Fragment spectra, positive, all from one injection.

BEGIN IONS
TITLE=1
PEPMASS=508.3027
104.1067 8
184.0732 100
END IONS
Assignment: C24H47NO8P+; most likely C24H46NO8P as [M+H]+. No structure assigned. (p = 0.84) The spectrum may be mixed. RT = 2.6 min Energy setting: 30.
Fragment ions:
  104.1067: C5H14NO+
  184.0732: C5H15NO4P+

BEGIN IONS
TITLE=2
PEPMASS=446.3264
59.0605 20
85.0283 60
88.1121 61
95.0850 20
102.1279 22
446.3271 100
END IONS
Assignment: Tentative composition C27H44NO4+. (p = 0.72) The spectrum may be mixed. RT = 1.8 min Energy setting: 30.
Fragment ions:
  85.0283: C4H5O2+
  88.1121: C5H14N+
  95.0850: C7H11+
  102.1279: C6H16N+
  446.3271: C27H44NO4+ (precursor)

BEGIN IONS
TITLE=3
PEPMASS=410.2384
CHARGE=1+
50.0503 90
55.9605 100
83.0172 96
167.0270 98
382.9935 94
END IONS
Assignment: Tentative composition C18H36NO9+. Another ion of the same compound would help confirm this. Some main peaks are unassigned, so the spectrum may be mixed. The spectrum may be mixed. RT = 2.1 min Energy setting: 30.

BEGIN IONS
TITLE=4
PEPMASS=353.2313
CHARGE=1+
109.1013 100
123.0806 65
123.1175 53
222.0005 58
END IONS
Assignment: The ion is C20H33O5+. A better scan would help confirm this. (p = 0.93) The spectrum may be mixed. RT = 2.2 min Energy setting: 30.
Fragment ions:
  109.1013: C8H13+
  123.0806: C8H11O+
  123.1175: C9H15+

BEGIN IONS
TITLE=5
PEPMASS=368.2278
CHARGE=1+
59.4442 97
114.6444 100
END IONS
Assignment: Tentative composition C16H34NO8+. Another ion of the same compound would help confirm this. Some main peaks are unassigned, so the spectrum may be mixed. The spectrum may be mixed. RT = 2.4 min Energy setting: 30.

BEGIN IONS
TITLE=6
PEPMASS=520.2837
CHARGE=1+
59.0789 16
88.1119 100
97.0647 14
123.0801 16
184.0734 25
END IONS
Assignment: Low-mass fragments fit 123.0801 C8H11O+, 97.0647 C6H9O+, 88.1119 C5H14N+. The spectrum may be mixed. RT = 1.8 min Energy setting: 30.

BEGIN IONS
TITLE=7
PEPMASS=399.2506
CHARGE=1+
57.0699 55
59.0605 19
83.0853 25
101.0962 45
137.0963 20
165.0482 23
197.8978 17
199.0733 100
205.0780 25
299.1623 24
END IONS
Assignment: Likely Tri(butoxyethyl)phosphate, CCCCOCCOP(=O)(OCCOCCCC)OCCOCCCC (C18H39O7P, [M+H]+). (p = 0.80). RT = 2.1 min Energy setting: 30.
Fragment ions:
  57.0699: C4H9+ (piece *CCCC)
  83.0853: C6H11+
  101.0962: C6H13O+ (piece *CCOCCCC)
  137.0963: C9H13O+
  199.0733: C6H16O5P+
  299.1623: C12H28O6P+ (piece *OP(=O)(OCCOCCCC)OCCOCCCC)
Possible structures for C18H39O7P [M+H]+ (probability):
  Tri(butoxyethyl)phosphate, CCCCOCCOP(=O)(OCCOCCCC)OCCOCCCC (0.80)
  tris[2-(2-methylpropoxy)ethyl] phosphate, CC(C)COCCOP(=O)(OCCOCC(C)C)OCCOCC(C)C (0.04)
  other (0.16)

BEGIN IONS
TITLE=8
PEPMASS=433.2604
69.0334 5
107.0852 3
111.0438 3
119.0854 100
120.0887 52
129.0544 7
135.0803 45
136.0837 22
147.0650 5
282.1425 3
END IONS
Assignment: Low-mass fragments fit 147.0650 C6H11O4+, 135.0803 C9H11O+, 129.0544 C6H9O3+, 119.0854 C9H11+. The spectrum may be mixed. RT = 1.2 min Energy setting: 30.

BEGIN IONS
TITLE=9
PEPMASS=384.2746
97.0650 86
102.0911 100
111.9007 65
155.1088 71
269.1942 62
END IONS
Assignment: Tentative composition C21H38NO5+. RT = 1.2 min Energy setting: 30.

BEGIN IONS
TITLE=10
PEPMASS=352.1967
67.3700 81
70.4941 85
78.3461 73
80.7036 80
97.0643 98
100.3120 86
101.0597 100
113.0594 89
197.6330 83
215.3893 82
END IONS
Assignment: The ion is C15H30NO8+. Another ion of the same compound would help confirm this. Some main peaks are unassigned, so the spectrum may be mixed. The spectrum may be mixed. RT = 2.5 min Energy setting: 30.

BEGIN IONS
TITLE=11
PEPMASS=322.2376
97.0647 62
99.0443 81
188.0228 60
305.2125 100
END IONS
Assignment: Tentative composition C19H32NO3+. The spectrum may be mixed. RT = 1.5 min Energy setting: 30.

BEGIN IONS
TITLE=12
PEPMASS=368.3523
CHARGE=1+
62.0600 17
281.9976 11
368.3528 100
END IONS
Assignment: Tentative composition C23H46NO2+. A better scan would help confirm this. (p = 0.83). RT = 1.2 min Energy setting: 30.
Fragment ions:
  62.0600: C2H8NO+
  368.3528: C23H46NO2+ (precursor)

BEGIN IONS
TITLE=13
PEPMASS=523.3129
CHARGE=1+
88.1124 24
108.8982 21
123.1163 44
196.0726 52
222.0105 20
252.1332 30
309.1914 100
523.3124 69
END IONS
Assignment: Low-mass fragments fit 123.1163 C9H15+, 88.1124 C5H14N+. RT = 1.6 min Energy setting: 30.

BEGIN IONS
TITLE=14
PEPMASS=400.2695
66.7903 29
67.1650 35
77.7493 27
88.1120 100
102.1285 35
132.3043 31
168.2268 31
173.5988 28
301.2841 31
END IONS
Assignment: Tentative composition C21H38NO6+. Another ion of the same compound would help confirm this. Some main peaks are unassigned, so the spectrum may be mixed. The spectrum may be mixed. RT = 2.4 min Energy setting: 30.

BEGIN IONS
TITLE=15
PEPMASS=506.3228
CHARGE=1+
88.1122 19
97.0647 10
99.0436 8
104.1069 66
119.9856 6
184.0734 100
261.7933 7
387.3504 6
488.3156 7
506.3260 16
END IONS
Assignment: C25H49NO7P+; most likely C25H48NO7P as [M+H]+. No structure assigned. A better scan would help confirm this. (p = 0.86) The spectrum may be mixed. RT = 2.0 min Energy setting: 30.
Fragment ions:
  88.1122: C5H14N+
  97.0647: C6H9O+
  99.0436: C5H7O2+
  104.1069: C5H14NO+
  184.0734: C5H15NO4P+
  506.3260: C25H49NO7P+ (precursor)

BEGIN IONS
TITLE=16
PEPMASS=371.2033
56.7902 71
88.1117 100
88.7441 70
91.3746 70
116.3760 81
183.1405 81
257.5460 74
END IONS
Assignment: Tentative composition C17H32NaO7+. Another ion of the same compound would help confirm this. Some main peaks are unassigned, so the spectrum may be mixed. RT = 1.1 min Energy setting: 30.

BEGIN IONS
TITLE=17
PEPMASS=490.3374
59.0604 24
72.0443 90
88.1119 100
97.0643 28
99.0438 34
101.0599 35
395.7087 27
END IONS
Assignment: Candidate ion formulas, none certain: C25H48NO8+, score 0.88. If C25H48NO8+: main product ions: 101.0599 C5H9O2+, 99.0438 C5H7O2+, 97.0643 C6H9O+. The spectrum may be mixed. RT = 2.6 min Energy setting: 30.

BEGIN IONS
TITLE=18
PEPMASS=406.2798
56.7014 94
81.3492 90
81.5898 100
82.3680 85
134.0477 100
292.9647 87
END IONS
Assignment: Tentative composition C20H40NO7+. A better scan would help confirm this. Some main peaks are unassigned, so the spectrum may be mixed. The spectrum may be mixed. RT = 1.5 min Energy setting: 30.

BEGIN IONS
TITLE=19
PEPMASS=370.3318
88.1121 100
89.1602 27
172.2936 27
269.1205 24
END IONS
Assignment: The ion is C22H44NO3+. A better scan would help confirm this. (p = 0.95) The spectrum may be mixed. RT = 1.7 min Energy setting: 30.
Fragment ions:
  88.1121: C5H14N+

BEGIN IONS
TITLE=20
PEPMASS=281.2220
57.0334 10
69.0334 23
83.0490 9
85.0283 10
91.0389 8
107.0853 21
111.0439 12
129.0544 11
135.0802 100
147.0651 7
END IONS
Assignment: Tentative composition C16H29N2O2+. Another ion of the same compound would help confirm this. (p = 0.74). RT = 1.2 min Energy setting: 30.
Fragment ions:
  57.0334: C3H5O+
  69.0334: C4H5O+
  83.0490: C5H7O+
  85.0283: C4H5O2+
  107.0853: C8H11+
  111.0439: C6H7O2+
  135.0802: C9H11O+

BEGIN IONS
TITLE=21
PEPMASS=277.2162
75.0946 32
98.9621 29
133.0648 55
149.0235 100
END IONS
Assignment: The ion is C18H29O2+. Another ion of the same compound would help confirm this. Some main peaks are unassigned, so the spectrum may be mixed. The spectrum may be mixed. RT = 1.3 min Energy setting: 30.

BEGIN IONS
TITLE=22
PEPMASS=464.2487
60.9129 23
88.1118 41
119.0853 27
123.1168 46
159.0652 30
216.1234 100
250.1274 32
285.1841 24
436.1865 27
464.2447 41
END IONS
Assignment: Candidate ion formulas, none certain: C21H38NO10+, score 0.82. If C21H38NO10+: assigned ions: 285.1841 C19H25O2+, 250.1274 C10H20NO6+, 216.1234 C10H18NO4+, 159.0652 C7H11O4+, 123.1168 C9H15+, 119.0853 C9H11+. The spectrum may be mixed. RT = 1.3 min Energy setting: 30.

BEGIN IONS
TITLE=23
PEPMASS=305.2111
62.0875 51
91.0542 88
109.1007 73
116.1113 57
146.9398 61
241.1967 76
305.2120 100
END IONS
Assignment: Tentative composition C19H29O3+. The spectrum may be mixed. RT = 1.5 min Energy setting: 30.

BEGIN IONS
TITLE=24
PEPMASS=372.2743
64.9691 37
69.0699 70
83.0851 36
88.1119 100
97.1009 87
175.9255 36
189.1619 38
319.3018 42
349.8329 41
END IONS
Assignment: Tentative composition C20H38NO5+. (p = 0.65) The spectrum may be mixed. RT = 2.6 min Energy setting: 30.
Fragment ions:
  69.0699: C5H9+
  83.0851: C6H11+
  88.1119: C5H14N+
  97.1009: C7H13+

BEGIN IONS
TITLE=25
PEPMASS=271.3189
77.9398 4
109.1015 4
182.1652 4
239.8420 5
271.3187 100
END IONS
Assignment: Tentative composition C18H40N+. The selected precursor is its M+1 isotope peak. RT = 1.2 min Energy setting: 30.

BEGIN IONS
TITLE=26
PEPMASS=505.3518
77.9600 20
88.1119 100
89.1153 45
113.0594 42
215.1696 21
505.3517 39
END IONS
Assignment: Low-mass fragments fit 113.0594 C6H9O2+, 88.1119 C5H14N+. RT = 1.2 min Energy setting: 30.

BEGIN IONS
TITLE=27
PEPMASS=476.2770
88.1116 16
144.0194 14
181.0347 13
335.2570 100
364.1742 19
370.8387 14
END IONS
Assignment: C23H43NO7P+; most likely C23H42NO7P as [M+H]+. No structure assigned. Likely class: Glycerophospholipids. (p = 0.75) The spectrum may be mixed. RT = 2.0 min Energy setting: 30.
Fragment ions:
  88.1116: C5H14N+
  335.2570: C21H35O3+

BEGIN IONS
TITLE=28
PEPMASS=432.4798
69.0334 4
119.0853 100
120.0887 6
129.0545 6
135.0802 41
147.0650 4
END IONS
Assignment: Low-mass fragments fit 135.0802 C9H11O+, 129.0545 C6H9O3+, 119.0853 C9H11+. The spectrum may be mixed. RT = 1.3 min Energy setting: 30.

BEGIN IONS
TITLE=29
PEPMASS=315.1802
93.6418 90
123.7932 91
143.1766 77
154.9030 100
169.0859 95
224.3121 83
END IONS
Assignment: Tentative composition C16H27O6+. Another ion of the same compound would help confirm this. Some main peaks are unassigned, so the spectrum may be mixed. The spectrum may be mixed. RT = 2.6 min Energy setting: 30.

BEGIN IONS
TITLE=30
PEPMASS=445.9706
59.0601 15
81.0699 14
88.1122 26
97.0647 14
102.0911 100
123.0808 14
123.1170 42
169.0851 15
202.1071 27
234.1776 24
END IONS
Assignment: Low-mass fragments fit 123.1170 C9H15+, 102.0911 C5H12NO+, 97.0647 C6H9O+, 88.1122 C5H14N+, 81.0699 C6H9+, 59.0601 C2H7N2+. The spectrum may be mixed. RT = 2.4 min Energy setting: 30.

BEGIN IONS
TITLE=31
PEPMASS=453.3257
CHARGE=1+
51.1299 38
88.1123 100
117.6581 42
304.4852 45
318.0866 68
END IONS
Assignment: The ion is C22H46NO8+. The selected precursor is its M+1 isotope peak. The spectrum may be mixed. RT = 1.8 min Energy setting: 30.

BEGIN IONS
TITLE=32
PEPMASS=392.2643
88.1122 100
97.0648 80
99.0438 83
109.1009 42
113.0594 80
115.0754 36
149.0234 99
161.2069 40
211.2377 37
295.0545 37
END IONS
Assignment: Tentative composition C19H38NO7+. Another ion of the same compound would help confirm this. (p = 0.59) The spectrum may be mixed. RT = 1.4 min Energy setting: 30.
Fragment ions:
  88.1122: C5H14N+
  97.0648: C6H9O+
  99.0438: C5H7O2+
  109.1009: C8H13+
  113.0594: C6H9O2+
  115.0754: C6H11O2+
  149.0234: C8H5O3+

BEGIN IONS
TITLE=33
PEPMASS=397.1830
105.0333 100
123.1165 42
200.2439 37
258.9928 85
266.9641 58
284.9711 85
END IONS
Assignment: Tentative composition C18H30NaO8+. Another ion of the same compound would help confirm this. Some main peaks are unassigned, so the spectrum may be mixed. The spectrum may be mixed. RT = 2.2 min Energy setting: 30.

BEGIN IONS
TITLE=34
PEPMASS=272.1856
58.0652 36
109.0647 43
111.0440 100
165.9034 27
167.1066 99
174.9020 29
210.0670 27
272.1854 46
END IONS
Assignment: The ion is C14H26NO4+. A better scan would help confirm this. (p = 0.91) The spectrum may be mixed. RT = 1.5 min Energy setting: 30.
Fragment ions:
  109.0647: C7H9O+
  111.0440: C6H7O2+
  167.1066: C10H15O2+
  272.1854: C14H26NO4+ (precursor)

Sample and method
Sample origin: Caenorhabditis elegans
MS platform: Thermo Orbitrap ID-X Tribrid
Study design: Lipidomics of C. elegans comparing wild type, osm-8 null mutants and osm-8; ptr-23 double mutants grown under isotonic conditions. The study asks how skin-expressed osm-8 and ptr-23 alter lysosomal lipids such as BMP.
Medium: NGM plates with OP50, 51 mM NaCl
Method: positive mode lipidomics, C18
Genotype: osm-8(dr170) mutant
Material: whole worms (day 1 adults)
Time: day 1 adult
Title: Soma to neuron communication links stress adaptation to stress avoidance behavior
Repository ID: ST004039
